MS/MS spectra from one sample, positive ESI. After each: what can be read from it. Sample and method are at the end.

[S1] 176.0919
> 56.0500 6 = C3H6N+
> 84.0445 100 = C4H6NO+ (C3H8O3 lost)
> 85.0285 6 = C4H5O2+ (C3H9NO2 lost)
> 85.0478 5
> 88.0393 6 = C3H6NO2+ (C4H8O2 lost)
> 102.0550 6 = C4H8NO2+ (piece *CCC(N)C(=O)O)
> 116.0708 4 = C5H10NO2+ (C2H4O2 lost)
> 130.0502 56 = C5H8NO3+ (C2H6O lost)
> 130.0866 56 = C6H12NO2+ (CH2O2 lost)
> 130.1230 10
> 131.0342 8 = C5H7O4+ (C2H7N lost)
> 133.0320 5
> 134.0451 6 = C4H8NO4+ (C3H6 lost)
> 140.1073 6
> 158.0812 5 = C7H12NO3+ (H2O lost)
> 159.0653 5 = C7H11O4+ (NH3 lost)
> 172.9525 4
> 176.0919 12 = C7H14NO4+ precursor
Annotation: Likely Poly(gamma-ethyl L-glutamate), CCOC(=O)CCC(N)C(=O)O (C7H13NO4, [M+H]+). Elutes at 0.3 min.
Candidates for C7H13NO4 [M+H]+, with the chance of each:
- Poly(gamma-ethyl L-glutamate), CCOC(=O)CCC(N)C(=O)O (74%)
- not listed (26%)

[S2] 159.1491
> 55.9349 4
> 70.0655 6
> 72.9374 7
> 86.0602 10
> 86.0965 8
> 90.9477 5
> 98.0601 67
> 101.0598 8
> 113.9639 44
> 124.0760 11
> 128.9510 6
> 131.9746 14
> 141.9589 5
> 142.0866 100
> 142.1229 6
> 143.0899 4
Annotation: Composition C8H19N2O+; not identified further. This scan alone may not settle the call. Much of the strong signal is not assigned to this ion. Elutes at 0.4 min.

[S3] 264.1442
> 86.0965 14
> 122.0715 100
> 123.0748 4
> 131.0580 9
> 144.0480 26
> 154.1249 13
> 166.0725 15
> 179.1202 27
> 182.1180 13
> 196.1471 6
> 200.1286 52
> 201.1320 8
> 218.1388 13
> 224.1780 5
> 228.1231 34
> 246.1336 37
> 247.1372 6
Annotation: Ion C11H22NO6+, likely [M+H]+ of C11H21NO6; structure open. Elutes at 0.4 min.

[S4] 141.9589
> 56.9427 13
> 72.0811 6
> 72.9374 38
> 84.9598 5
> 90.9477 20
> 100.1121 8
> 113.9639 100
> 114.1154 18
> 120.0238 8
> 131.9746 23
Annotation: Likely inorganic or metal-containing ion. Elutes at 0.4 min.

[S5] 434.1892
> 70.0654 6 = C4H8N+
> 72.0811 14 = C4H10N+
> 84.0809 3 = C5H10N+
> 112.0394 3 = C5H6NO2+
> 112.1121 3 = C7H14N+
> 127.0868 9 = C6H11N2O+
> 159.0587 3 = C6H11N2OS+
> 169.0973 29 = C8H13N2O2+
> 170.1003 3
> 183.1133 3 = C9H15N2O2+
> 201.0698 14
> 235.0571 3
> 240.1710 3 = C12H22N3O2+
> 257.1973 4 = C12H25N4O2+
> 266.0991 3 = C9H20N3O2S2+
> 272.1431 3 = C12H22N3O2S+
> 306.1301 5 = C12H24N3O2S2+
> 323.1570 10 = C12H27N4O2S2+
> 374.1679 3 = C15H28N5O2S2+ (C2H4O2 lost)
> 392.1786 3 = C15H30N5O3S2+ (C2H2O lost)
> 416.1789 5 = C17H30N5O3S2+ (H2O lost)
> 434.1891 100 = C17H32N5O4S2+ precursor
Annotation: Ion C17H32N5O4S2+, likely [M+H]+ of C17H31N5O4S2; structure open. Elutes at 0.4 min.

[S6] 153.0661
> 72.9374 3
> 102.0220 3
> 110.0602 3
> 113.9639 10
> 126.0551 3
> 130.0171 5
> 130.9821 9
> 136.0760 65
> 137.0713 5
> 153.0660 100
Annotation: Best ion formula, uncertain: C7H9N2O2+. Elutes at 0.4 min.

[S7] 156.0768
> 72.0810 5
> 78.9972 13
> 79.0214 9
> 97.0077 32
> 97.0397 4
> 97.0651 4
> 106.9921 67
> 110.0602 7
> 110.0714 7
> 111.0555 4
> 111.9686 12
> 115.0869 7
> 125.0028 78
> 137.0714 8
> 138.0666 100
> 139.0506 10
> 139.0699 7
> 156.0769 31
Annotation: Tentatively histidine, NC(Cc1c[nH]cn1)C(=O)O or a related isomer (C6H9N3O2, [M+H]+). Much of the strong signal is not assigned to this ion. Elutes at 0.4 min.

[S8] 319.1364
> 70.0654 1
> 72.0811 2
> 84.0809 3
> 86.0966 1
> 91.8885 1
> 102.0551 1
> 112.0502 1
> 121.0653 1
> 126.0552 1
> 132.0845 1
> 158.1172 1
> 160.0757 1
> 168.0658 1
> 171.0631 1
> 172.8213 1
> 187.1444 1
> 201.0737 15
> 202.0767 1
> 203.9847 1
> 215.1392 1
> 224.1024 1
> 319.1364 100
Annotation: Fragments with one fitting formula: 168.0658 C8H10NO3+, 158.1172 C8H16NO2+, 126.0552 C6H8NO2+, 121.0653 C8H9O+, 112.0502 C4H6N3O+, 102.0551 C4H8NO2+, 86.0966 C5H12N+, 84.0809 C5H10N+, 72.0811 C4H10N+, 70.0654 C4H8N+. Commonly read as 84.0809 (lysine or pipecolate immonium), though other structures fit. Elutes at 0.4 min.

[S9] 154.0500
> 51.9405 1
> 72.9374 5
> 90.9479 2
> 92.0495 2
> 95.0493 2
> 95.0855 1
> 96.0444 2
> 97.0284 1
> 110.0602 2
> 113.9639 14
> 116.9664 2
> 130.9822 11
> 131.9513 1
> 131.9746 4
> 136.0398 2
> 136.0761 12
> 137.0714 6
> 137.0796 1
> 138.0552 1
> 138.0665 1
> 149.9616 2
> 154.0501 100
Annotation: Ion C7H8NO3+, likely [M+H]+ of C7H7NO3; structure open. Elutes at 0.4 min.

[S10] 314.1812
> 59.0496 8 = C3H7O+
> 81.0337 4 = C5H5O+
> 85.0285 19 = C4H5O2+
> 87.0442 10 = C4H7O2+
> 97.0286 5 = C5H5O2+
> 99.0442 4 = C5H7O2+
> 101.0599 36 = C5H9O2+
> 113.0598 5 = C6H9O2+
> 116.0709 4
> 143.0706 100 = C7H11O3+
> 144.0740 7
> 161.0809 22 = C7H13O4+
> 185.0813 14 = C9H13O4+
> 236.1028 8
Annotation: Ion C12H28NO8+, likely [M+NH4]+ of C12H24O8; structure open. Elutes at 0.4 min.

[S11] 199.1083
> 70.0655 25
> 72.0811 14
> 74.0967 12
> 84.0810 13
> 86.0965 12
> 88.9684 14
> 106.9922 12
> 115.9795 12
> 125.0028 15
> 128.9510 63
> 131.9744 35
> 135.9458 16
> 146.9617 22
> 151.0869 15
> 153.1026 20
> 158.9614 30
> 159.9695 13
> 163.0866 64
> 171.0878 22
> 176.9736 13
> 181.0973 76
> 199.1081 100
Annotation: Best ion formula, uncertain: C9H15N2O3+. Elutes at 0.4 min.

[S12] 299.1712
> 55.0548 12 = C4H7+
> 57.0340 10 = C3H5O+
> 59.0497 12 = C3H7O+
> 69.0339 100 = C4H5O+
> 81.0337 13 = C5H5O+
> 81.0701 11 = C6H9+
> 83.0493 35 = C5H7O+
> 85.0286 16 = C4H5O2+
> 87.0441 29 = C4H7O2+
> 89.0597 12 = C4H9O2+
> 95.0493 10 = C6H7O+
> 99.0441 14 = C5H7O2+
> 101.0598 35 = C5H9O2+
> 111.0442 40 = C6H7O2+
> 113.0599 17 = C6H9O2+
> 115.0368 11
> 129.0549 47 = C6H9O3+
> 131.0708 12 = C6H11O3+
> 143.0706 28 = C7H11O3+
> 147.0655 12 = C6H11O4+
> 169.0359 17
> 205.1075 19 = C9H17O5+ (C3H10O3 lost)
Annotation: Best ion formula, uncertain: C12H27O8+. Elutes at 0.4 min.

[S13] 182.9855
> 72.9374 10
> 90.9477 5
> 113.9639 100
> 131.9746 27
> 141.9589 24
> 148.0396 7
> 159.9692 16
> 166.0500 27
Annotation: Likely inorganic or metal-containing ion. Elutes at 0.4 min.

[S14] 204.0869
> 57.0340 7 = C3H5O+
> 60.0448 8 = C2H6NO+
> 84.0445 50 = C4H6NO+
> 86.0602 5 = C4H8NO+
> 87.0441 4 = C4H7O2+
> 96.0445 5 = C5H6NO+
> 98.0601 9 = C5H8NO+
> 102.0551 19 = C4H8NO2+
> 109.0651 5 = C7H9O+ (CH5NO4 lost)
> 112.0759 5 = C6H10NO+ (C2H4O4 lost)
> 126.0552 32 = C6H8NO2+ (C2H6O3 lost)
> 130.0502 100 = C5H8NO3+ (C3H6O2 lost)
> 131.0536 7
> 138.0553 19 = C7H8NO2+ (CH6O3 lost)
> 140.0710 9 = C7H10NO2+ (CH2O2 + H2O lost)
> 144.0658 28 = C6H10NO3+ (C2H4O2 lost)
> 148.0607 35 = C5H10NO4+ (C3H4O lost)
> 158.0814 5 = C7H12NO3+ (CH2O2 lost)
> 158.1177 19
> 168.0659 5 = C8H10NO3+ (2 H2O lost)
> 186.0587 8
> 186.0766 9 = C8H12NO4+ (H2O lost)
Annotation: Tentatively 2-(propanoylamino)pentanedioic acid, CCC(=O)NC(CCC(=O)O)C(=O)O or a related isomer (C8H13NO5, [M+H]+). Elutes at 0.5 min.
Candidates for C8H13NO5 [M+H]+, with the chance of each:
- 2-(propanoylamino)pentanedioic acid, CCC(=O)NC(CCC(=O)O)C(=O)O (41%)
- not listed (59%)

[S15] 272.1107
> 70.0655 30 = C4H8N+
> 84.0809 10 = C5H10N+
> 84.9599 9
> 86.0966 6 = C5H12N+
> 112.0506 5
> 113.0823 11
> 114.0664 5
> 116.0709 10 = C5H10NO2+
> 127.0393 21 = C6H7O3+
> 127.0868 27
> 128.0428 5
> 128.0709 9 = C6H10NO2+
> 130.0866 21 = C6H12NO2+
> 140.0824 16
> 155.0814 13
> 158.0926 8
> 174.9002 5
> 192.9111 6
> 215.1393 8
> 220.9062 5
> 254.1137 5
> 272.1107 100 = C10H19NNaO6+ precursor
Annotation: Best ion formula, uncertain: C10H19NNaO6+. This ion alone may not settle the call. Elutes at 0.5 min.

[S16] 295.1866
> 60.0449 16 = C2H6NO+
> 84.0446 18 = C4H6NO+
> 84.0809 10 = C5H10N+
> 85.0285 10 = C4H5O2+
> 87.0442 9 = C4H7O2+
> 96.0445 8 = C5H6NO+
> 97.0285 16 = C5H5O2+
> 101.0598 19 = C5H9O2+
> 122.0715 35
> 126.0553 100 = C6H8NO2+
> 127.0587 9
> 138.0555 31 = C7H8NO2+
> 143.0708 22 = C7H11O3+
> 144.0658 41 = C6H10NO3+
> 164.9302 17
> 165.0550 8
> 168.0657 15
> 185.0811 10 = C9H13O4+
> 186.0765 39
> 204.0871 74
> 205.0904 12
> 250.1285 19 = C10H20NO6+ (C2H7N lost)
Annotation: Ion C12H27N2O6+, likely [M+NH4]+ of C12H23NO6; structure open. Elutes at 0.5 min.
Candidates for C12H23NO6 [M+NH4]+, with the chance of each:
- CCC(C)OC1OC(CO)C(O)C(O)C1NC(C)=O (9%)
- CCCCOC1OC(CO)C(O)C(O)C1NC(C)=O (9%)
- tert-Butyl 2-acetamido-2-deoxy-b-glucopyranoside, CC(=O)NC1C(OC(C)(C)C)OC(CO)C(O)C1O (9%)
- not listed (73%)

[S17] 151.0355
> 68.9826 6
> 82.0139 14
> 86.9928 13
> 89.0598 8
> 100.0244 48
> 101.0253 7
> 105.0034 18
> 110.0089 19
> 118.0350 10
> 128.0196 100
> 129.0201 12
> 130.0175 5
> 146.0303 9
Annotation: Likely magnesium adduct ion: MgC5H7N2O2+. Elutes at 0.5 min.

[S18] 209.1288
> 55.0548 11 = C4H7+
> 70.0655 9 = C4H8N+
> 83.0493 10 = C5H7O+
> 86.0965 5 = C5H12N+
> 87.0441 11 = C4H7O2+
> 101.0598 27 = C5H9O2+
> 110.0602 51 = C6H8NO+ (C5H9NO lost)
> 119.0529 5
> 121.0648 4 = C8H9O+ (C3H8N2O lost)
> 146.0604 9 = C9H8NO+ (C2H9NO lost)
> 147.0479 23
> 164.0706 24 = C9H10NO2+ (C2H7N lost)
> 165.0583 4
> 165.1061 6
> 181.0975 4 = C9H13N2O2+ (C2H4 lost)
> 186.9681 8
> 187.9172 15
> 191.1182 8 = C11H15N2O+ (H2O lost)
> 192.0650 6
> 193.1338 5
> 205.9276 6
> 209.1288 100 = C11H17N2O2+ precursor
Annotation: Best ion formula, uncertain: C11H17N2O2+. Elutes at 0.5 min.

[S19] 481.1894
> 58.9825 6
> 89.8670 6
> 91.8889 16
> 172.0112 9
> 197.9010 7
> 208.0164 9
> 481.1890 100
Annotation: Best ion formula, uncertain: C18H34NaO13+. This scan alone may not settle the call. Elutes at 0.5 min.

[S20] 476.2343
> 59.0497 8 = C3H7O+
> 69.0339 8 = C4H5O+
> 81.0337 6 = C5H5O+
> 83.0494 4 = C5H7O+
> 85.0286 31 = C4H5O2+
> 87.0442 31 = C4H7O2+
> 97.0286 26 = C5H5O2+
> 98.0319 4
> 101.0599 46 = C5H9O2+
> 103.0392 6 = C4H7O3+
> 113.0600 12 = C6H9O2+
> 127.0757 9 = C7H11O2+
> 139.0759 8 = C8H11O2+
> 143.0706 100 = C7H11O3+
> 155.0705 15 = C8H11O3+
> 161.0809 10 = C7H13O4+
> 167.0703 6 = C9H11O3+
> 185.0814 37 = C9H13O4+
> 201.1125 12 = C10H17O4+
Annotation: Ion C18H38NO13+, likely [M+NH4]+ of C18H34O13; structure open. Elutes at 0.5 min.

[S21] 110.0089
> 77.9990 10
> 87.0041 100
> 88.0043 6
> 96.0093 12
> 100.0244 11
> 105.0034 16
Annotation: Likely magnesium adduct ion: MgC3H4NO2+. Elutes at 0.5 min.

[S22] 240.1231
> 55.0547 14 = C4H7+
> 70.0655 14 = C4H8N+
> 84.0809 10 = C5H10N+
> 89.0598 15 = C4H9O2+
> 101.0599 37 = C5H9O2+
> 110.0604 6 = C6H8NO+
> 110.0714 7
> 118.0864 6 = C5H12NO2+
> 122.0603 54 = C7H8NO+
> 128.0324 6
> 130.0866 8 = C6H12NO2+
> 130.1091 100
> 140.0347 11 = C6H6NO3+
> 140.0711 34 = C7H10NO2+
> 142.9488 6
> 193.9307 12
> 195.1230 12
> 216.9507 7
> 222.1127 28 = C12H16NO3+ (H2O lost)
> 223.1072 12
> 224.0925 6 = C11H14NO4+ (CH4 lost)
> 240.1228 90 = C12H18NO4+ precursor
Annotation: Ion C12H18NO4+, likely [M+H]+ of C12H17NO4; structure open. Elutes at 0.5 min.

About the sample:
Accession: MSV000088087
